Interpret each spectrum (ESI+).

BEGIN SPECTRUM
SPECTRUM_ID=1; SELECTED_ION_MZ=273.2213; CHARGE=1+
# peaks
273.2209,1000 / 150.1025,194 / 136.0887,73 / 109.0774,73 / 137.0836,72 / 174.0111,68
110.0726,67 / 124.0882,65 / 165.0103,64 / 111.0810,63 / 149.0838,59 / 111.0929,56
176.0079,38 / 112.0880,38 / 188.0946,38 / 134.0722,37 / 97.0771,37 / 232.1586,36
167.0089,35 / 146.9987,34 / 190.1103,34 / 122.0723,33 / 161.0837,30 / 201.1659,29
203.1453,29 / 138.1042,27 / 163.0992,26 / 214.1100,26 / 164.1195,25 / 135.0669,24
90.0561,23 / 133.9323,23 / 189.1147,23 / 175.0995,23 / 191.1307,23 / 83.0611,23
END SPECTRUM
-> Best ion formula, uncertain: C19H29O+. A better scan would help confirm this. Elutes at 411 s.

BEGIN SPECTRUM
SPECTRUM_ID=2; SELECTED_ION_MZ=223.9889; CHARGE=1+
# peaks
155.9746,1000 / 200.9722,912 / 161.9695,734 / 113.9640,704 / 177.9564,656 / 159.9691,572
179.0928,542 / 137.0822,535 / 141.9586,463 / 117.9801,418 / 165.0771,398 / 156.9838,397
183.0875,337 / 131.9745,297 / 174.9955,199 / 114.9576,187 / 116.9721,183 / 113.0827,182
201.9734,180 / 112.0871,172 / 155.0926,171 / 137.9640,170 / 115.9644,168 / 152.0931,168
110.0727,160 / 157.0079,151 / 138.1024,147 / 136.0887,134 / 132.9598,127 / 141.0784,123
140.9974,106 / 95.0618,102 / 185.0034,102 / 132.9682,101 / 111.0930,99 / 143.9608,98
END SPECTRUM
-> Reads as inorganic or metal-containing ion. Estimated probability 0.80. Elutes at 411 s.

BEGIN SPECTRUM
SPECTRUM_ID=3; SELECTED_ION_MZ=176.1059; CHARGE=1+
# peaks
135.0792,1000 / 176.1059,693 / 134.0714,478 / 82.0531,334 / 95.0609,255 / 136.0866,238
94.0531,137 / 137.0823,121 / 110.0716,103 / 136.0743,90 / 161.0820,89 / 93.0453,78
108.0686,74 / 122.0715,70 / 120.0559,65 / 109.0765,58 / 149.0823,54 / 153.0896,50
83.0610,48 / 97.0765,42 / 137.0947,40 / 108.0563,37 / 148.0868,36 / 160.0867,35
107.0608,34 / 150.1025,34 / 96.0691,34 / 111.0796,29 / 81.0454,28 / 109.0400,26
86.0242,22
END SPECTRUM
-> Small ions: 134.0714 C7H8N3+, 122.0715 C6H8N3+, 120.0559 C6H6N3+, 110.0716 C5H8N3+, 109.0765 C6H9N2+. Formula: undetermined. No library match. Elutes at 412 s.

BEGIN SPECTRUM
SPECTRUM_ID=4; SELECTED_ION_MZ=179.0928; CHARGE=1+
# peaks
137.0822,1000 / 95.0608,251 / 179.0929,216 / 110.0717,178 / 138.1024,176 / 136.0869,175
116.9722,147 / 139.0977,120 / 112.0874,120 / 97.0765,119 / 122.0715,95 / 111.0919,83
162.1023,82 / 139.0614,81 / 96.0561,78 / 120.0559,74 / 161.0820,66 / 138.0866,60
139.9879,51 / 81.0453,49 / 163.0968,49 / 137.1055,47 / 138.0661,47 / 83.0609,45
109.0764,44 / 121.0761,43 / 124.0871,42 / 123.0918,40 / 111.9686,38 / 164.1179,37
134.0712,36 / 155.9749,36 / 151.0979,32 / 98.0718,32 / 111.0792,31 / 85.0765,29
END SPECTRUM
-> C8H11N4O+; most likely C8H10N4O as [M+H]+. No structure assigned. Estimated probability 0.83. Elutes at 412 s.
Peak formulas, by exact mass: 179.0929: C8H11N4O+ (precursor) | 161.0820: C8H9N4+ loss of H2O | 139.0614: C5H7N4O+ loss of C3H4 | 138.0661: C6H8N3O+ loss of C2H3N | 137.0822: C6H9N4+ loss of C2H2O | 136.0869: C7H10N3+ loss of HNCO | 124.0871: C6H10N3+ loss of C2HNO | 123.0918: C7H11N2+ loss of CN2O | 122.0715: C6H8N3+ loss of C2H3NO | 121.0761: C7H9N2+ loss of CH2N2O | 120.0559: C6H6N3+ loss of C2H5NO | 112.0874: C5H10N3+ loss of C3HNO | 111.0919: C6H11N2+ loss of C2N2O | 110.0717: C5H8N3+ loss of C3H3NO | 109.0764: C6H9N2+ loss of C2H2N2O | 97.0765: C5H9N2+ loss of C3H2N2O | 96.0561: C4H6N3+ loss of C4H5NO | 95.0608: C5H7N2+ loss of C3H4N2O | 83.0609: C4H7N2+ loss of C4H4N2O | 81.0453: C4H5N2+ loss of C4H6N2O

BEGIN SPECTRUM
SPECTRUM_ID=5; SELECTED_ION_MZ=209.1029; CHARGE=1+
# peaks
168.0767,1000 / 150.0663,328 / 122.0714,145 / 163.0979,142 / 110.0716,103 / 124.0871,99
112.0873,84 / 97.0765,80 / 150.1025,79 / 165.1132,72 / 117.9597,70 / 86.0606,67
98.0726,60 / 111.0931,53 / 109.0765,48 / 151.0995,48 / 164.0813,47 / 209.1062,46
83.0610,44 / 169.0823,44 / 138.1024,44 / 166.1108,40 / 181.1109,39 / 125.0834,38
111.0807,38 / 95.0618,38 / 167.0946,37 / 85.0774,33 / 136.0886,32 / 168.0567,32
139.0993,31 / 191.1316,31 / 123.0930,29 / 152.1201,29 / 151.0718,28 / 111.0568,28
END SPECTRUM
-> Best ion formula, uncertain: C9H13N4O2+. Estimated probability 0.88. Elutes at 413 s.
Peak formulas, by exact mass: 209.1062: C9H13N4O2+ (precursor) | 168.0767: C7H10N3O2+ loss of C2H3N | 165.1132: C8H13N4+ loss of CO2 | 163.0979: C8H11N4+ loss of CH2O2 | 150.1025: C8H12N3+ loss of CHNO2 | 150.0663: C7H8N3O+ loss of C2H5NO | 138.1024: C7H12N3+ loss of C2HNO2 | 124.0871: C6H10N3+ loss of C3H3NO2 | 122.0714: C6H8N3+ loss of C3H5NO2 | 112.0873: C5H10N3+ loss of C4H3NO2 | 110.0716: C5H8N3+ loss of C4H5NO2 | 109.0765: C6H9N2+ | 97.0765: C5H9N2+ | 86.0606: C4H8NO+ | 83.0610: C4H7N2+

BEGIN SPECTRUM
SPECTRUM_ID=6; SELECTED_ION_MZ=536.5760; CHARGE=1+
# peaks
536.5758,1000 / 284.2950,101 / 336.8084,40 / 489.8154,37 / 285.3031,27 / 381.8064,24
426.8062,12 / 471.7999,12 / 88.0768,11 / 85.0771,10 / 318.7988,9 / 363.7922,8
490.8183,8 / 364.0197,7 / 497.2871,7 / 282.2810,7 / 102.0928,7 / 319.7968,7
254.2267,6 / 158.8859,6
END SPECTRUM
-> Tentatively N-octadecyloctadecanamide, CCCCCCCCCCCCCCCCCCNC(=O)CCCCCCCCCCCCCCCCC or a related isomer (C36H73NO, [M+H]+). Class: Fatty Acyls. Estimated probability 0.51. Elutes at 413 s.
Candidates for C36H73NO [M+H]+, with the chance of each: N-octadecyloctadecanamide, CCCCCCCCCCCCCCCCCCNC(=O)CCCCCCCCCCCCCCCCC, p=35% | CCCCCCCCCCCCCCCCCCNC(=O)CCCCCCCCCCCCCCC(C)C (in silico), p=3% | not listed, p=62%
Peak formulas, by exact mass: 536.5758: C36H74NO+ (precursor) | 284.2950: C18H38NO+ | 282.2810: C18H36NO+ | 88.0768: C4H10NO+

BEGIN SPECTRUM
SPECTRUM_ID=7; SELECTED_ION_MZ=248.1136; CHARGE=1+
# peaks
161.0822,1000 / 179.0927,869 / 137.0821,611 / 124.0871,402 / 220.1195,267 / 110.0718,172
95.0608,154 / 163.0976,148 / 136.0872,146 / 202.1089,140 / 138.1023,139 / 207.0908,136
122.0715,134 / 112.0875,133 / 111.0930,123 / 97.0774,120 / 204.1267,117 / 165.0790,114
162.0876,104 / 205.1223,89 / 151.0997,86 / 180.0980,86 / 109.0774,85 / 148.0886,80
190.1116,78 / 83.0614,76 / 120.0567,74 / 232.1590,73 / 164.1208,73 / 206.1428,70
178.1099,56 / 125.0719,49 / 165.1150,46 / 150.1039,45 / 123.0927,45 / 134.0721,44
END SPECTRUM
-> Losses from the precursor: CO to 220.1195, CH2O2 to 202.1089. Small ions: 136.0872 C7H10N3+, 124.0871 C6H10N3+, 122.0715 C6H8N3+, 112.0875 C5H10N3+, 110.0718 C5H8N3+, 95.0608 C5H7N2+. Candidate ion formulas, none certain: C11H14N5O2+ (70% of fragment height). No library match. Elutes at 414 s.

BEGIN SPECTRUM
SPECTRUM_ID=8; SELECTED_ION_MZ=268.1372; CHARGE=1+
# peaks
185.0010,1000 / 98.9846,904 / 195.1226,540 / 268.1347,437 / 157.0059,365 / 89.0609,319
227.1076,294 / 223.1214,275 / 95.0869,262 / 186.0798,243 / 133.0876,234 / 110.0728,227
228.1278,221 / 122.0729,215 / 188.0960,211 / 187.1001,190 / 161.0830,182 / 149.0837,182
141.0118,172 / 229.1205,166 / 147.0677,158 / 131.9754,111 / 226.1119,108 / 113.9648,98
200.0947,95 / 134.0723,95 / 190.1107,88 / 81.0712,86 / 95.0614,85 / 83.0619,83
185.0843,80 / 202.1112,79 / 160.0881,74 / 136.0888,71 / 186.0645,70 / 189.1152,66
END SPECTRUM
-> Formula: undetermined. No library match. Elutes at 414 s.

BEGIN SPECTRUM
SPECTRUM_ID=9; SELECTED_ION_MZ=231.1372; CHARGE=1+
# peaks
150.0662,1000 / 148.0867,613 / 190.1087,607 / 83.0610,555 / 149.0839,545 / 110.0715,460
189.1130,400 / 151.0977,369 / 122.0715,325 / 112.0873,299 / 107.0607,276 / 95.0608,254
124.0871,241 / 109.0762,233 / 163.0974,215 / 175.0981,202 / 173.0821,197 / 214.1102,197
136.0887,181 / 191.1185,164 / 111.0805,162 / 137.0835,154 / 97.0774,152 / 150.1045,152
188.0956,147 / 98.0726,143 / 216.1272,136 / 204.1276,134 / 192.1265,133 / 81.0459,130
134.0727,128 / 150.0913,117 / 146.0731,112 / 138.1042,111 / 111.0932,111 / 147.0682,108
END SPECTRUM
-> Losses from the precursor: HCN to 204.1276. Small ions: 124.0871 C6H10N3+, 122.0715 C6H8N3+, 112.0873 C5H10N3+, 111.0805 C7H11O+, 110.0715 C5H8N3+, 109.0762 C6H9N2+, 95.0608 C5H7N2+, 83.0610 C4H7N2+. Formula: undetermined. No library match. Elutes at 416 s.

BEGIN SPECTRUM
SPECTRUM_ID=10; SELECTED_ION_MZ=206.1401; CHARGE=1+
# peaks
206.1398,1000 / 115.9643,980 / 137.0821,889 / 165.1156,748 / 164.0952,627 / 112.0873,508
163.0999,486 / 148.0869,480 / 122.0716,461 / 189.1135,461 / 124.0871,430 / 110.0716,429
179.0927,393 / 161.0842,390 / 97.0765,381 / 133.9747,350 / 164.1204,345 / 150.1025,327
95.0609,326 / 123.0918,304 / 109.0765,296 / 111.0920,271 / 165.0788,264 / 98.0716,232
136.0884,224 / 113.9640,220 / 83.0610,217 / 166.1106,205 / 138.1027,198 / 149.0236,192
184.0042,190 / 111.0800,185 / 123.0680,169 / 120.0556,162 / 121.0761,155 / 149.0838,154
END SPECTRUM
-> Best ion formula, uncertain: C10H16N5+. Elutes at 416 s.

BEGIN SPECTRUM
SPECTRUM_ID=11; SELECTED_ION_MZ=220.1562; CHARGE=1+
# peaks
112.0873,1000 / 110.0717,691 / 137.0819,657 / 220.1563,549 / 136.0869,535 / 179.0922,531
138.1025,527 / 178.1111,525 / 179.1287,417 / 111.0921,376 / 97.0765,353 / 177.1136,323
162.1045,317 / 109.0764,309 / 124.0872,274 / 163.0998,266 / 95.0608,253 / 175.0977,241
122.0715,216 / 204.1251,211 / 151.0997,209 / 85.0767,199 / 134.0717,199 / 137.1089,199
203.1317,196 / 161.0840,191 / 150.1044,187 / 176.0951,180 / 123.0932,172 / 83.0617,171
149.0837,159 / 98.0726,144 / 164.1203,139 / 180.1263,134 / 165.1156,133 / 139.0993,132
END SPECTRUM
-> Best ion formula, uncertain: C11H18N5+. Estimated probability 0.52. Elutes at 417 s.
Peak formulas, by exact mass: 220.1563: C11H18N5+ (precursor) | 204.1251: C10H14N5+ loss of CH4 | 179.1287: C9H15N4+ loss of C2H3N | 175.0977: C9H11N4+ loss of C2H7N | 139.0993: C6H11N4+ loss of C5H7N | 138.1025: C7H12N3+ loss of C4H6N2 | 137.0819: C6H9N4+ loss of C5H9N | 136.0869: C7H10N3+ loss of C4H8N2 | 134.0717: C7H8N3+ loss of C4H10N2 | 124.0872: C6H10N3+ loss of C5H8N2 | 122.0715: C6H8N3+ loss of C5H10N2 | 112.0873: C5H10N3+ | 111.0921: C6H11N2+ | 110.0717: C5H8N3+ | 109.0764: C6H9N2+ | 97.0765: C5H9N2+ | 95.0608: C5H7N2+ | 85.0767: C4H9N2+

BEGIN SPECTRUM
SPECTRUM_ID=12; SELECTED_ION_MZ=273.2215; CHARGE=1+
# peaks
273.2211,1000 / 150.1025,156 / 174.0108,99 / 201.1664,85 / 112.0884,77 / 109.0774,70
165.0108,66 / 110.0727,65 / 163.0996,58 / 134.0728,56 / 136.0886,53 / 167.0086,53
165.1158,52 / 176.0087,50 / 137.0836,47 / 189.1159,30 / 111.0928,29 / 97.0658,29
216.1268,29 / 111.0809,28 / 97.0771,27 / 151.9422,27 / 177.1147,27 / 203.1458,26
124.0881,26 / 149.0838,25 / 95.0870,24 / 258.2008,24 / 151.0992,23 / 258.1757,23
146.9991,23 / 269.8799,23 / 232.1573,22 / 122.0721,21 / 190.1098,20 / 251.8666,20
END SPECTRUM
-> Best ion formula, uncertain: C19H29O+. A better scan would help confirm this. Elutes at 417 s.

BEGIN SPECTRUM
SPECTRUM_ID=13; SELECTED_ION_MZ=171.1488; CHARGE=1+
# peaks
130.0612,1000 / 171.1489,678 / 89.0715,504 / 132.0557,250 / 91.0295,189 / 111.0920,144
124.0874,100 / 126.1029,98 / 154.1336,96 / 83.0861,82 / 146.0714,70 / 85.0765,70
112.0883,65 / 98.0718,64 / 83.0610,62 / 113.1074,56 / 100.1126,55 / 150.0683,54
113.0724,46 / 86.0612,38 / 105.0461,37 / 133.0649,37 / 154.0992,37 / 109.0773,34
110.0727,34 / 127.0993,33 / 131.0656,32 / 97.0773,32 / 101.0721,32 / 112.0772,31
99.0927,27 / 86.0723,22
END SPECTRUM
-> Best ion formula, uncertain: C9H19N2O+. A better scan would help confirm this. Elutes at 417 s.

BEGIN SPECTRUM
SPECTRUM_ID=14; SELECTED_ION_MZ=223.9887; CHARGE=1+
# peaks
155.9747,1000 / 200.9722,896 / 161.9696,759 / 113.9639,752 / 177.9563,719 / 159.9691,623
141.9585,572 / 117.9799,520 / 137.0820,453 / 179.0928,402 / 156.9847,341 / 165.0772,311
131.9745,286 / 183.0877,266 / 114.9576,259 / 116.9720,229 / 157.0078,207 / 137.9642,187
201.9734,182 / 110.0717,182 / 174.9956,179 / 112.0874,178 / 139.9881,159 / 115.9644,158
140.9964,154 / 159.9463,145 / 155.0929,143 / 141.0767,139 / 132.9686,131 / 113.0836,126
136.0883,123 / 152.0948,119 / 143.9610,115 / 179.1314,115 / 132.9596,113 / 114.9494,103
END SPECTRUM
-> Reads as inorganic or metal-containing ion. Estimated probability 0.80. Elutes at 418 s.

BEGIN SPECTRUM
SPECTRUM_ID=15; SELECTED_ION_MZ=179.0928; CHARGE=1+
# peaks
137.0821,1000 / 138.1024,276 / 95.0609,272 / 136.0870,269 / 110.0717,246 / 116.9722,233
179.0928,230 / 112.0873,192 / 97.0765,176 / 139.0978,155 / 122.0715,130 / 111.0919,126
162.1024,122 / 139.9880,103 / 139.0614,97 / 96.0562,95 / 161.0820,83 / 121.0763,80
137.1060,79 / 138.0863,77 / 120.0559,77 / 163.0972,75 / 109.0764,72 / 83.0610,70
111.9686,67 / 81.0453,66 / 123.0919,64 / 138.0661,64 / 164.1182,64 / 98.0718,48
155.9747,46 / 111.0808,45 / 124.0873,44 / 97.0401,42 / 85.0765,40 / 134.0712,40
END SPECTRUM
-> C8H11N4O+; most likely C8H10N4O as [M+H]+. No structure assigned. Estimated probability 0.83. Elutes at 418 s.
Peak formulas, by exact mass: 179.0928: C8H11N4O+ (precursor) | 161.0820: C8H9N4+ loss of H2O | 139.0614: C5H7N4O+ loss of C3H4 | 138.0661: C6H8N3O+ loss of C2H3N | 137.0821: C6H9N4+ loss of C2H2O | 136.0870: C7H10N3+ loss of HNCO | 124.0873: C6H10N3+ loss of C2HNO | 123.0919: C7H11N2+ loss of CN2O | 122.0715: C6H8N3+ loss of C2H3NO | 121.0763: C7H9N2+ loss of CH2N2O | 120.0559: C6H6N3+ loss of C2H5NO | 112.0873: C5H10N3+ loss of C3HNO | 111.0919: C6H11N2+ loss of C2N2O | 110.0717: C5H8N3+ loss of C3H3NO | 109.0764: C6H9N2+ loss of C2H2N2O | 98.0718: C4H8N3+ loss of C4H3NO | 97.0765: C5H9N2+ loss of C3H2N2O | 97.0401: C4H5N2O+ loss of C4H6N2 | 96.0562: C4H6N3+ loss of C4H5NO | 95.0609: C5H7N2+ loss of C3H4N2O | 85.0765: C4H9N2+ loss of C4H2N2O | 83.0610: C4H7N2+ loss of C4H4N2O | 81.0453: C4H5N2+ loss of C4H6N2O

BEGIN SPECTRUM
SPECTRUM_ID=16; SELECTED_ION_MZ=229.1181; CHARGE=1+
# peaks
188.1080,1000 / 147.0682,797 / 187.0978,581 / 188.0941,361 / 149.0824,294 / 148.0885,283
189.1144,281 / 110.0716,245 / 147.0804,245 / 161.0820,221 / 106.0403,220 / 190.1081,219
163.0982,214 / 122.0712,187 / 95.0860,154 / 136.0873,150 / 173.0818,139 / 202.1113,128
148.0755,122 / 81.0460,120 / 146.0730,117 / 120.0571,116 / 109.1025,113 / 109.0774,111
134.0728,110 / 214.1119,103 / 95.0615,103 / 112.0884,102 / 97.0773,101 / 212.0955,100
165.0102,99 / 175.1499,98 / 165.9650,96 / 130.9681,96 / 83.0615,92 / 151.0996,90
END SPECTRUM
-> Losses from the precursor: C5H8O4 to 97.0773. Small ions: 163.0982 C8H11N4+, 149.0824 C7H9N4+, 136.0873 C7H10N3+, 122.0712 C6H8N3+, 110.0716 C5H8N3+, 106.0403 C5H4N3+, 95.0860 C7H11+. Formula: undetermined. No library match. Elutes at 418 s.

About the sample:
Listed for the study as a whole: Homo sapiens, environmental samples
Instrument: Orbitrap (Q-Exactive)
Preparation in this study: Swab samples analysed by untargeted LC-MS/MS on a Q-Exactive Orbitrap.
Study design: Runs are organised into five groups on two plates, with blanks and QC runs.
Material: swab
MassIVE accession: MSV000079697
